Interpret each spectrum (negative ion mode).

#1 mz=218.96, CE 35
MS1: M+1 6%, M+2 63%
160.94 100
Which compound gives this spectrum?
The ion is C8H5Cl2O3-. This scan alone may not settle the call. It comes off at 22.4 min.

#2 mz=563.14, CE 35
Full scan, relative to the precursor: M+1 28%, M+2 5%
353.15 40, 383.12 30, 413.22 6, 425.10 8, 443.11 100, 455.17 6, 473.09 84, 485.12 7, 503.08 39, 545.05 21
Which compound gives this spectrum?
The ion is C26H27O14-. This scan alone may not settle the call. It comes off at 19.9 min.

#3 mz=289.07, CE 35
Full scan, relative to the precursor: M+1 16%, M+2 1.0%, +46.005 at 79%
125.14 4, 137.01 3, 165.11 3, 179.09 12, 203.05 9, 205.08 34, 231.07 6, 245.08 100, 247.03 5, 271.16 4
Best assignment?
Tentative composition C15H13O6-. This scan alone may not settle the call. (p = 0.79). It comes off at 19.0 min.

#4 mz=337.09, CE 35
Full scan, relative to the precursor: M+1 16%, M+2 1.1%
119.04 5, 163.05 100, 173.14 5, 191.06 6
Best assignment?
The ion is C16H17O8-. This scan alone may not settle the call. It comes off at 18.6 min.

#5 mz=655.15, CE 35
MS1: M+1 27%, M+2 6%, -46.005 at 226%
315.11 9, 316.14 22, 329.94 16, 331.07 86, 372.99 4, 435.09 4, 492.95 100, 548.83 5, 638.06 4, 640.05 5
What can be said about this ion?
Tentative composition C28H31O18-. It comes off at 20.3 min.

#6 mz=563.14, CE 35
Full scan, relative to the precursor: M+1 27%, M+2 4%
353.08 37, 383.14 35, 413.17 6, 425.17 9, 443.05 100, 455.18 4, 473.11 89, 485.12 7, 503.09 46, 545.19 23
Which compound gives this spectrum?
The ion is C26H27O14-. This scan alone may not settle the call. It comes off at 20.0 min.

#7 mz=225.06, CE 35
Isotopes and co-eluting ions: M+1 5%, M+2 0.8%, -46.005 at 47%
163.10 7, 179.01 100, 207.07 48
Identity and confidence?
Tentative composition C7H13O8-. This scan alone may not settle the call. It comes off at 22.3 min.

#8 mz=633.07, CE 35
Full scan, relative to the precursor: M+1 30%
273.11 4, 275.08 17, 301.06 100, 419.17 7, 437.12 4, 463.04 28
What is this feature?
Likely Corilagin, O=C(OC1OC2COC(=O)c3cc(O)c(O)c(O)c3-c3c(cc(O)c(O)c3O)C(=O)OC(C2O)C1O)c1cc(O)c(O)c(O)c1 or a close isomer (C27H22O18, [M-H]-). Likely class: Tannins. This scan alone may not settle the call. (p = 0.89). It comes off at 18.8 min.
Structure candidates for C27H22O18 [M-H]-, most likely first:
Corilagin, O=C(OC1OC2COC(=O)c3cc(O)c(O)c(O)c3-c3c(cc(O)c(O)c3O)C(=O)OC(C2O)C1O)c1cc(O)c(O)c(O)c1: 0.36
Strictinin, O=C(OC1OC2COC(=O)c3cc(O)c(O)c(O)c3-c3c(cc(O)c(O)c3O)C(=O)OC2C(O)C1O)c1cc(O)c(O)c(O)c1: 0.05
none of these: 0.59

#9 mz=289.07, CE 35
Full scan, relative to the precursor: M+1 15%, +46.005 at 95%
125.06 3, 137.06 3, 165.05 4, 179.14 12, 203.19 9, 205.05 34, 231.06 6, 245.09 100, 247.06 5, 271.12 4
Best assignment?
Tentative composition C15H13O6-. This scan alone may not settle the call. It comes off at 18.9 min.

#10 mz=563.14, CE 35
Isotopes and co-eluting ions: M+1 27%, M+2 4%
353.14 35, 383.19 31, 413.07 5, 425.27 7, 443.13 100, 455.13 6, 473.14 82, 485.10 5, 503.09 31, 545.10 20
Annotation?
The ion is C26H27O14-. This scan alone may not settle the call. (p = 0.94). It comes off at 19.8 min.

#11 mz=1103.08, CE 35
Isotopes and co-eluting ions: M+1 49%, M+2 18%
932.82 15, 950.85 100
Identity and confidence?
Tentative composition C48H31O31-. This scan alone may not settle the call. It comes off at 20.7 min.

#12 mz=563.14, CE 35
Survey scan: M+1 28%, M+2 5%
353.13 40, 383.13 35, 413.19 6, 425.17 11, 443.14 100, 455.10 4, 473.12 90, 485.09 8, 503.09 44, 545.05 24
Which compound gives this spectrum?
The ion is C26H27O14-. This scan alone may not settle the call. (p = 0.94). It comes off at 19.9 min.

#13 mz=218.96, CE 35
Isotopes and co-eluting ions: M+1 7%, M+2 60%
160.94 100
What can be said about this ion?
Tentative composition C8H5Cl2O3-. This scan alone may not settle the call. It comes off at 21.8 min.

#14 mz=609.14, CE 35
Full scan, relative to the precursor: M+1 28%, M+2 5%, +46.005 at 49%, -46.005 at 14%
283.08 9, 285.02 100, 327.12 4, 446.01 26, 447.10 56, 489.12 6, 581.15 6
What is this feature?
Tentative composition C27H29O16-. (p = 0.63). It comes off at 20.3 min.

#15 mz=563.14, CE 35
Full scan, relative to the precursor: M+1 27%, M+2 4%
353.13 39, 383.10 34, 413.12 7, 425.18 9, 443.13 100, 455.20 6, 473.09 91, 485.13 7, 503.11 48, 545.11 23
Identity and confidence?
The ion is C26H27O14-. This scan alone may not settle the call. It comes off at 20.0 min.

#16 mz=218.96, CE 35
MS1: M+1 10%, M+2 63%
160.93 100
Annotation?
The ion is C8H5Cl2O3-. This scan alone may not settle the call. It comes off at 21.7 min.

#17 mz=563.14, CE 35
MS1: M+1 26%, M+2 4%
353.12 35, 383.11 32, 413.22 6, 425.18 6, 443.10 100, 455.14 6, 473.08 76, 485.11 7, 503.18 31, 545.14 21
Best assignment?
The ion is C26H27O14-. This scan alone may not settle the call. It comes off at 19.8 min.

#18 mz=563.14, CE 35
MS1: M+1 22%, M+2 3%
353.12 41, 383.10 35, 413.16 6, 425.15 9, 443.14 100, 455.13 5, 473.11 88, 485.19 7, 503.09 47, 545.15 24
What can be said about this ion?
The ion is C26H27O14-. This scan alone may not settle the call. (p = 0.94). It comes off at 20.0 min.

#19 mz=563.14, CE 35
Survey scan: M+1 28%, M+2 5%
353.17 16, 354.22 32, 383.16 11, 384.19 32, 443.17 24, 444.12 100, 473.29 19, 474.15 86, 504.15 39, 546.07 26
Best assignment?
The ion is C26H27O14-. This scan alone may not settle the call. It comes off at 19.9 min.

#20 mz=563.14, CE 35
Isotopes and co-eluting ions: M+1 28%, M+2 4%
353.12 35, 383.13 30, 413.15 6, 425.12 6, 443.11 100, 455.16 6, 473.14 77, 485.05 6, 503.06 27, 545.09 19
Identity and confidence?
The ion is C26H27O14-. This scan alone may not settle the call. It comes off at 19.8 min.

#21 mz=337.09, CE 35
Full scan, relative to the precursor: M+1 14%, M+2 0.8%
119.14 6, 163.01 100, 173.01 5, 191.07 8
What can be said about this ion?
The ion is C16H17O8-. This scan alone may not settle the call. It comes off at 18.6 min.

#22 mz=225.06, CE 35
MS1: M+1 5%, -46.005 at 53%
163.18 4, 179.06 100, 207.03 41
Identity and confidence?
Tentative composition C7H13O8-. This scan alone may not settle the call. It comes off at 22.3 min.

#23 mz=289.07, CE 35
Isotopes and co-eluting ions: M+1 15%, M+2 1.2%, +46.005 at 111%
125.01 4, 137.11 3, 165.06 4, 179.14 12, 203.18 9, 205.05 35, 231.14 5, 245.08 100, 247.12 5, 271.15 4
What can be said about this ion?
Tentative composition C15H13O6-. This scan alone may not settle the call. It comes off at 18.9 min.

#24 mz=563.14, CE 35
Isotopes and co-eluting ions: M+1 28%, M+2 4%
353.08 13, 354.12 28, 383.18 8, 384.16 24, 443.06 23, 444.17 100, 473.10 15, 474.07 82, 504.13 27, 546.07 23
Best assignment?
The ion is C26H27O14-. This scan alone may not settle the call. It comes off at 19.8 min.

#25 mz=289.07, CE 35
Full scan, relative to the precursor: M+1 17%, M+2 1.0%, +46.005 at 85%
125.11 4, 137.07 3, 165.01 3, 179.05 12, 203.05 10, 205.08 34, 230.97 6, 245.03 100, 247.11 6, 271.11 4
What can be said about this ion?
Tentative composition C15H13O6-. This scan alone may not settle the call. It comes off at 19.0 min.

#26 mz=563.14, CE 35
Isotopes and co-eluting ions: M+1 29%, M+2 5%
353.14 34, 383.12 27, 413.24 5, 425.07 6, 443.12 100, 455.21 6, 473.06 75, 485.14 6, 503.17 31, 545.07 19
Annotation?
The ion is C26H27O14-. This scan alone may not settle the call. It comes off at 19.8 min.

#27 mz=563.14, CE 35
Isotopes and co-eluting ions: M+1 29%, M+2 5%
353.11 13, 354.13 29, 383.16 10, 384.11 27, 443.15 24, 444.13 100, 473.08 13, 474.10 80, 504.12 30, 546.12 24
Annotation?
The ion is C26H27O14-. This scan alone may not settle the call. It comes off at 19.9 min.

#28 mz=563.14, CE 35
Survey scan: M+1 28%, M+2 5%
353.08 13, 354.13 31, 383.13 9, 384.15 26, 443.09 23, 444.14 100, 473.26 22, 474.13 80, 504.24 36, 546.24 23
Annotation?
The ion is C26H27O14-. This scan alone may not settle the call. It comes off at 19.9 min.

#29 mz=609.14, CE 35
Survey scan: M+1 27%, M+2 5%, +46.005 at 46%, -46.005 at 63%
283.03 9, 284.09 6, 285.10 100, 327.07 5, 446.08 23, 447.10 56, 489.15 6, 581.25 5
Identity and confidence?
Tentative composition C27H29O16-. This scan alone may not settle the call. It comes off at 20.2 min.

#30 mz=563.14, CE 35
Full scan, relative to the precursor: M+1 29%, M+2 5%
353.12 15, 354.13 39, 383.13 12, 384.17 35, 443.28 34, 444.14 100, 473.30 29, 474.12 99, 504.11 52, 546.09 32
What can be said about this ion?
The ion is C26H27O14-. This scan alone may not settle the call. It comes off at 19.9 min.

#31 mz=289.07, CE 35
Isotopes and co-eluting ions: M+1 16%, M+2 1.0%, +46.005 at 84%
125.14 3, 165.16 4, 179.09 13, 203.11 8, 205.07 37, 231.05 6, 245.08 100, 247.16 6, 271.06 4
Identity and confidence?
Tentative composition C15H13O6-. This scan alone may not settle the call. It comes off at 19.1 min.

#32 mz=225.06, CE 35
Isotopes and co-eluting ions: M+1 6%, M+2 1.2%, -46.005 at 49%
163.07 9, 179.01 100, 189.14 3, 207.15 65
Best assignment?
Tentative composition C7H13O8-. This scan alone may not settle the call. It comes off at 22.4 min.

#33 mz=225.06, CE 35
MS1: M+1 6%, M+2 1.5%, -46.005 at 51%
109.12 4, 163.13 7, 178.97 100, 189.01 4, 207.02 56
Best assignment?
Tentative composition C7H13O8-. This scan alone may not settle the call. It comes off at 22.4 min.

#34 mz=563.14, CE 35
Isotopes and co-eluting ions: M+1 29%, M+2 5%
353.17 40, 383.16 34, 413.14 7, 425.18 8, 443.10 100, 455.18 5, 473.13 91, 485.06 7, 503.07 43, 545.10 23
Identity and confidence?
The ion is C26H27O14-. This scan alone may not settle the call. It comes off at 19.9 min.

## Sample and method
Listed for the study as a whole: Jatropha curcas, blank sample
MS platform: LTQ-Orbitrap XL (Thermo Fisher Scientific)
This injection: isolate: KDRI2022_SE15_JC0001; tissue: fruit; dev stage: stage 1 (female flower-buds); organism: Jatropha curcas
Title: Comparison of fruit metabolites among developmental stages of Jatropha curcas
